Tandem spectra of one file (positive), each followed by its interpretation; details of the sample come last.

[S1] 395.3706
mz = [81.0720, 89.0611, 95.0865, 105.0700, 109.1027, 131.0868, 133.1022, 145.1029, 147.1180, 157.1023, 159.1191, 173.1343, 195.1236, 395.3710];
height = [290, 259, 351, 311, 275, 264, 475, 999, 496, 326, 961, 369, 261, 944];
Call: C29H47+; most likely C29H50O2 as [M+H-2H2O]+. No structure assigned. (p = 0.90). It comes off at 7.8 min.
Peak assignments: 95.0865 C7H11+; 105.0700 C8H9+; 109.1027 C8H13+; 131.0868 C10H11+; 133.1022 C10H13+; 145.1029 C11H13+; 147.1180 C11H15+; 157.1023 C12H13+; 173.1343 C13H17+; 395.3710 precursor

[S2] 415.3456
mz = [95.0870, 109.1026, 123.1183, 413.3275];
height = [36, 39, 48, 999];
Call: Formula candidates: C24H47O5+ (score 0.54, explains 65%); C25H43N4O+ (score 0.17, explains 65%). The first would be C24H46O5 as [M+H]+. It comes off at 8.1 min.

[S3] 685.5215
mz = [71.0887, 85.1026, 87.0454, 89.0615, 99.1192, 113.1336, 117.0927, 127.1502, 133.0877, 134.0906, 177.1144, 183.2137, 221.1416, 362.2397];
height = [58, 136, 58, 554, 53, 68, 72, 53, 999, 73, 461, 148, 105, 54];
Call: Low-mass fragments fit 127.1502 C9H19+, 117.0927 C6H13O2+, 113.1336 C8H17+, 89.0615 C4H9O2+, 87.0454 C4H7O2+, 85.1026 C6H13+. Commonly read as 89.0615 (polyethylene glycol unit), though other structures fit. It comes off at 7.4 min.

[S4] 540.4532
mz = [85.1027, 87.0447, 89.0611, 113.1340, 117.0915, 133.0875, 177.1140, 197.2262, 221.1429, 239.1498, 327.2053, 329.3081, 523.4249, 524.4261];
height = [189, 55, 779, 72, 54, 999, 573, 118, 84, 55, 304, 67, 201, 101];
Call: Best ion formula, uncertain: C28H62NO8+. A better scan would help confirm this. (p = 0.67). It comes off at 7.9 min.
Possible structures for C28H58O8 [M+NH4]+ (probability): CCCCCCCCCCCCCCOCCOCCOCCOCCOCCOCCOCCO 0.35; not listed 0.65
Peak assignments: 85.1027 C6H13+; 87.0447 C4H7O2+; 113.1340 C8H17+; 117.0915 C6H13O2+; 197.2262 C14H29+; 239.1498 C10H23O6+; 327.2053 C14H31O8+; 523.4249 C28H59O8+

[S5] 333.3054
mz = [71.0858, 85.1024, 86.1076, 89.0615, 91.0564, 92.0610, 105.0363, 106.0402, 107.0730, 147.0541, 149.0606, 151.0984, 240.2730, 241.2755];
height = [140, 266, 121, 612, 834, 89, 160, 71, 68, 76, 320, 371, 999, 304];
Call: Low-mass fragments fit 89.0615 C4H9O2+, 85.1024 C6H13+, 71.0858 C5H11+. Commonly read as 89.0615 (polyethylene glycol unit), though other structures fit. It comes off at 7.4 min.

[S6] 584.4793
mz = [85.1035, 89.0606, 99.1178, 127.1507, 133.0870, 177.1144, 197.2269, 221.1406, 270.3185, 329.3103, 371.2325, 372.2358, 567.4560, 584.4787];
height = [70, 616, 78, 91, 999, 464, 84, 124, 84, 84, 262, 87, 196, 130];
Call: Best ion formula, uncertain: C30H66NO9+. A better scan would help confirm this. (p = 0.63). It comes off at 7.9 min.
Peak assignments: 89.0606 C4H9O2+; 99.1178 C7H15+; 133.0870 C6H13O3+; 197.2269 C14H29+; 221.1406 C10H21O5+; 270.3185 C18H40N+; 371.2325 C16H35O9+; 584.4787 precursor

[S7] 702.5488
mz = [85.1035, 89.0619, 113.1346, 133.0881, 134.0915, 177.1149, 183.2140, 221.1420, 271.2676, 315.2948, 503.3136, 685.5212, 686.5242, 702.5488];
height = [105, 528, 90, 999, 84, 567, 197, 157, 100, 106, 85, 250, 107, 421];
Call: Mass differences fit NH3 to 685.5212. It comes off at 7.4 min.

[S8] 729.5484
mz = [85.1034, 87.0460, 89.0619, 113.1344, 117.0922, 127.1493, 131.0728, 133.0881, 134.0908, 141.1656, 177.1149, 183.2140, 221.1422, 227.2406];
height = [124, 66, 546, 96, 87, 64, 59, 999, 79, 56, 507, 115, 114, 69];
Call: Low-mass fragments fit 141.1656 C10H21+, 127.1493 C9H19+, 113.1344 C8H17+, 87.0460 C4H7O2+. It comes off at 7.3 min.

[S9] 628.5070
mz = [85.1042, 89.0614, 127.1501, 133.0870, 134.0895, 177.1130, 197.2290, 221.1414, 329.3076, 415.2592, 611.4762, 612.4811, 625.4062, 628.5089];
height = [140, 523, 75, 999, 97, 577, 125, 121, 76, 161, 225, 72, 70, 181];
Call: Best ion formula, uncertain: C32H70NO10+. A better scan would help confirm this. (p = 0.63). It comes off at 7.9 min.
Possible structures for C32H66O10 [M+NH4]+ (probability): CCCCCCCCCCCCCCOCCOCCOCCOCCOCCOCCOCCOCCOCCO 0.26; CCCCCCCCOCCOCCOCCOCCOCCOCCOCCOCCOCCOCCCCCC 0.03; CCCCCCCOCCOCCOCCOCCOCCOCCOCCOCCOCCOCCCCCCC 0.03; not listed 0.68
Peak assignments: 89.0614 C4H9O2+; 127.1501 C9H19+; 133.0870 C6H13O3+; 177.1130 C8H17O4+; 329.3076 C20H41O3+; 415.2592 C18H39O10+; 611.4762 C32H67O10+

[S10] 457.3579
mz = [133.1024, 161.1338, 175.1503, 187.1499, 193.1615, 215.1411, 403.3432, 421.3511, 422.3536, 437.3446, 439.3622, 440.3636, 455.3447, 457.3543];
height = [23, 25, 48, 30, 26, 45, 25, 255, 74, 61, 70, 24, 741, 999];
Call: Best ion formula, uncertain: C30H47O3+. The selected precursor is its M+2 isotope peak. It comes off at 8.1 min.

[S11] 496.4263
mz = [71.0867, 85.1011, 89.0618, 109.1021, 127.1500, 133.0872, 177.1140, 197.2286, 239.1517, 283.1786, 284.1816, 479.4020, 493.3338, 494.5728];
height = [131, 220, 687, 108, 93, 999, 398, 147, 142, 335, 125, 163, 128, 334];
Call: [M+NH4]+ of C26H54O7; a weak lead is 3,6,9,12,15,18-Hexaoxadotriacontan-1-ol, CCCCCCCCCCCCCCOCCOCCOCCOCCOCCOCCO or something close to it. (p = 0.53). It comes off at 7.9 min.
Possible structures for C26H54O7 [M+NH4]+ (probability): 3,6,9,12,15,18-Hexaoxadotriacontan-1-ol, CCCCCCCCCCCCCCOCCOCCOCCOCCOCCOCCO 0.53; not listed 0.47
Peak assignments: 71.0867 C5H11+; 85.1011 C6H13+; 109.1021 C8H13+; 127.1500 C9H19+; 197.2286 C14H29+; 283.1786 C12H27O7+

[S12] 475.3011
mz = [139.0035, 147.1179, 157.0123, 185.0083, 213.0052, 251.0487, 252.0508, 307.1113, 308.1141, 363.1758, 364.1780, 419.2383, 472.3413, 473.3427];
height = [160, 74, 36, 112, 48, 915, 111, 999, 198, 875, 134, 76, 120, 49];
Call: C28H44O4P+; most likely C28H43O4P as [M+H]+. No structure assigned. (p = 0.87). It comes off at 8.1 min.
Possible structures for C28H43O4P [M+H]+ (probability): bis(2,4-ditert-butylphenyl) hydrogen phosphate, CC(C)(C)c1ccc(OP(=O)(O)Oc2ccc(C(C)(C)C)cc2C(C)(C)C)c(C(C)(C)C)c1 0.30; bis(2,6-ditert-butylphenyl) hydrogen phosphate, CC(C)(C)c1cccc(C(C)(C)C)c1OP(=O)(O)Oc1c(C(C)(C)C)cccc1C(C)(C)C 0.07; CC(C)(C)CC(C)(C)c1ccc(OP(=O)(O)Oc2ccc(C(C)(C)CC(C)(C)C)cc2)cc1 0.04; bis(3,5-ditert-butylphenyl) hydrogen phosphate, CC(C)(C)c1cc(OP(=O)(O)Oc2cc(C(C)(C)C)cc(C(C)(C)C)c2)cc(C(C)(C)C)c1 0.03; not listed 0.56
Peak assignments: 147.1179 C11H15+; 307.1113 C16H20O4P+; 363.1758 C20H28O4P+; 419.2383 C24H36O4P+

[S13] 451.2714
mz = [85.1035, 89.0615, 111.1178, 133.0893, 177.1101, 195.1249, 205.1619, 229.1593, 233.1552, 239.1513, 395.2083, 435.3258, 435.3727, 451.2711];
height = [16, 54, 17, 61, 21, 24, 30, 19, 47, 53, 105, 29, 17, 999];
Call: Best ion formula, uncertain: C23H40NaO7+. Another ion of the same compound would help confirm this. (p = 0.72). It comes off at 7.9 min.
Peak assignments: 89.0615 C4H9O2+; 111.1178 C8H15+; 195.1249 C8H19O5+; 233.1552 C15H21O2+; 239.1513 C10H23O6+; 395.2083 C19H32NaO7+; 451.2711 precursor

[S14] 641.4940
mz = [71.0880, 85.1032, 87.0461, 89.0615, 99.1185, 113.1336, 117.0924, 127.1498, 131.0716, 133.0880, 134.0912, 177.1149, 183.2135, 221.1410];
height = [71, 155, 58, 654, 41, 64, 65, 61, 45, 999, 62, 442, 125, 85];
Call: Low-mass fragments fit 127.1498 C9H19+, 113.1336 C8H17+, 89.0615 C4H9O2+, 87.0461 C4H7O2+. Commonly read as 89.0615 (polyethylene glycol unit), though other structures fit. It comes off at 7.4 min.

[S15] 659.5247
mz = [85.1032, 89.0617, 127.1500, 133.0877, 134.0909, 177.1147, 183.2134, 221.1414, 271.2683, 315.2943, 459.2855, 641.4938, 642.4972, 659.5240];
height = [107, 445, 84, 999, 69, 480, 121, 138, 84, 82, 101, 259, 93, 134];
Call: Best ion formula, uncertain: C39H72NaO6+. It comes off at 7.3 min.
Peak assignments: 127.1500 C9H19+; 659.5240 precursor

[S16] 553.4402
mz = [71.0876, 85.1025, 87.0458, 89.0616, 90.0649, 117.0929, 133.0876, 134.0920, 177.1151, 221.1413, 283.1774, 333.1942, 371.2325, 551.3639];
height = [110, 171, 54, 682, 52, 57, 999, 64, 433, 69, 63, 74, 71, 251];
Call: Best ion formula, uncertain: C28H61N2O8+. Another ion of the same compound would help confirm this. (p = 0.77). It comes off at 7.3 min.
Peak assignments: 85.1025 C6H13+; 87.0458 C4H7O2+; 117.0929 C6H13O2+; 283.1774 C12H27O7+

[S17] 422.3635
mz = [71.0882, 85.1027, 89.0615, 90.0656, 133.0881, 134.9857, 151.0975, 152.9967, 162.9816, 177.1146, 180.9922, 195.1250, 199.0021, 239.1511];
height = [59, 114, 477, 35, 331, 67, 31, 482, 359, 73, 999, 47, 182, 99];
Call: Low-mass fragments fit 89.0615 C4H9O2+, 85.1027 C6H13+. Commonly read as 89.0615 (polyethylene glycol unit), though other structures fit. It comes off at 7.6 min.

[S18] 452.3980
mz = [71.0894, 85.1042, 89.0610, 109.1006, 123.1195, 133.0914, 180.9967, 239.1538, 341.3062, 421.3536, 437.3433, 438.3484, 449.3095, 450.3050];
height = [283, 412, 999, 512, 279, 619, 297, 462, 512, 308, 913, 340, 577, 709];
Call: Best ion formula, uncertain: C24H54NO6+. A better scan would help confirm this. Much of the strong signal is not assigned to this ion. It comes off at 8.0 min.

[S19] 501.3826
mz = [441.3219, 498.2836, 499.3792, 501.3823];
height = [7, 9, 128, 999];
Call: Best ion formula, uncertain: C26H54NaO7+. Another ion of the same compound would help confirm this. It comes off at 7.8 min.

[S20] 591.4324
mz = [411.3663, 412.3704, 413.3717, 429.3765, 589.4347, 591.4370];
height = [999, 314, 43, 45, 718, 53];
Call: The ion is C35H59O7+. A better scan would help confirm this. It comes off at 8.0 min.

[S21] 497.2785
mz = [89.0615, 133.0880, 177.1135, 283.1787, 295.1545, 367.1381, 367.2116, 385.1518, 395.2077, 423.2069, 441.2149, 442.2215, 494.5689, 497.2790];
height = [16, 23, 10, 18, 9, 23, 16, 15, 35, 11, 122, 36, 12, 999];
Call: Best ion formula, uncertain: C24H42NaO9+. A better scan would help confirm this. (p = 0.67). It comes off at 7.7 min.
Peak assignments: 89.0615 C4H9O2+; 177.1135 C8H17O4+; 283.1787 C12H27O7+; 367.1381 C16H24NaO8+; 385.1518 C16H26NaO9+; 441.2149 C20H34NaO9+

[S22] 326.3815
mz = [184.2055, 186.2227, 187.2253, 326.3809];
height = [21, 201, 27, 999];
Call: [M]+ of C22H48N; a weak lead is Didecyl-dimethylammonium, CCCCCCCCCC[N+](C)(C)CCCCCCCCCC or something close to it. A better scan would help confirm this. (p = 0.67). It comes off at 7.9 min.
Possible structures for C22H48N [M]+ (probability): Didecyl-dimethylammonium, CCCCCCCCCC[N+](C)(C)CCCCCCCCCC 0.67; not listed 0.33
Peak assignments: 184.2055 C12H26N+; 186.2227 C12H28N+; 326.3809 precursor

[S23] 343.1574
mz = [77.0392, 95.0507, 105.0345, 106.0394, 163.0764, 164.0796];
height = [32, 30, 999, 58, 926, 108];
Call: Tentatively Di(propylene glycol) dibenzoate, CC(COCC(C)OC(=O)c1ccccc1)OC(=O)c1ccccc1 (C20H22O5, [M+H]+). Class: Benzene and substituted derivatives. (p = 0.61). It comes off at 8.1 min.
Possible structures for C20H22O5 [M+H]+ (probability): Di(propylene glycol) dibenzoate, CC(COCC(C)OC(=O)c1ccccc1)OC(=O)c1ccccc1 0.61; 2-(2-benzoyloxypropoxy)propyl benzoate, CC(COC(=O)c1ccccc1)OCC(C)OC(=O)c1ccccc1 0.11; 3-(3-benzoyloxypropoxy)propyl benzoate, O=C(OCCCOCCCOC(=O)c1ccccc1)c1ccccc1 0.10; 2-(1-benzoyloxypropan-2-yloxy)propyl benzoate, CC(COC(=O)c1ccccc1)OC(C)COC(=O)c1ccccc1 0.09; not listed 0.09
Peak assignments: 105.0345 C7H5O+; 163.0764 C10H11O2+

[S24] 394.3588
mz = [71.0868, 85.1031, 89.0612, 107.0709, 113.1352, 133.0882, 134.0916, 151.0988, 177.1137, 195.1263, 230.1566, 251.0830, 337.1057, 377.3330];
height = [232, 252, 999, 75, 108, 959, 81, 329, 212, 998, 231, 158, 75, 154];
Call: The ion is C21H48NO5+. A better scan would help confirm this. It comes off at 7.6 min.

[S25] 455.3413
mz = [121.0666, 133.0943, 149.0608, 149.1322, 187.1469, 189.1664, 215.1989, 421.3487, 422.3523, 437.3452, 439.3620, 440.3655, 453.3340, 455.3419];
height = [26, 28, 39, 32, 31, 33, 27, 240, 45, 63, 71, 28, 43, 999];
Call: No annotation. It comes off at 8.1 min.

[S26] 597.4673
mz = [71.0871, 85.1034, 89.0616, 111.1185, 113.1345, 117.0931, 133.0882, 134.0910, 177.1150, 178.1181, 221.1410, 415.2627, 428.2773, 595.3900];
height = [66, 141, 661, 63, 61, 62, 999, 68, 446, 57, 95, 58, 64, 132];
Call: Low-mass fragments fit 113.1345 C8H17+, 111.1185 C8H15+, 89.0616 C4H9O2+, 71.0871 C5H11+. Commonly read as 89.0616 (polyethylene glycol unit), though other structures fit. It comes off at 7.3 min.

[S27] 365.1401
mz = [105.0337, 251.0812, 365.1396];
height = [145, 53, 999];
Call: [M+Na]+ of C20H22O5; a weak lead is Di(propylene glycol) dibenzoate, CC(COCC(C)OC(=O)c1ccccc1)OC(=O)c1ccccc1 or something close to it. A better scan would help confirm this. (p = 0.59). It comes off at 7.7 min.
Possible structures for C20H22O5 [M+Na]+ (probability): Di(propylene glycol) dibenzoate, CC(COCC(C)OC(=O)c1ccccc1)OC(=O)c1ccccc1 0.10; 3-(3-benzoyloxypropoxy)propyl benzoate, O=C(OCCCOCCCOC(=O)c1ccccc1)c1ccccc1 0.05; 2-(2-benzoyloxypropoxy)propyl benzoate, CC(COC(=O)c1ccccc1)OCC(C)OC(=O)c1ccccc1 0.04; [2-(benzoyloxymethyl)-2-(hydroxymethyl)butyl] benzoate, CCC(CO)(COC(=O)c1ccccc1)COC(=O)c1ccccc1 0.03; not listed 0.78
Peak assignments: 105.0337 C7H5O+; 365.1396 precursor

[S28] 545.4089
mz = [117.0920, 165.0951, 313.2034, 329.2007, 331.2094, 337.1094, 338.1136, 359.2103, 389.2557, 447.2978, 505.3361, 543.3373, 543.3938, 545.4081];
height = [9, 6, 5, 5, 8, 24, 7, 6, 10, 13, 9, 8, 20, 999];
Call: Best ion formula, uncertain: C28H58NaO8+. Another ion of the same compound would help confirm this. It comes off at 8.0 min.

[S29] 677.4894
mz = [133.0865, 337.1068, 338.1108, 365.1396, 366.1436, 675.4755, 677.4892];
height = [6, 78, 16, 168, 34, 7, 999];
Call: Best ion formula, uncertain: C34H70NaO11+. Another ion of the same compound would help confirm this. It comes off at 7.8 min.

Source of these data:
Organism or sample type: Homo sapiens
MS platform: maXis
Preparation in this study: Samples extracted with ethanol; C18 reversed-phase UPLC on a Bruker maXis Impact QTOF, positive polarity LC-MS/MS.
Material: feces
Clinical group: healthy late preterm infant
Method: C18 RP-UPLC maXis Impact positive mode
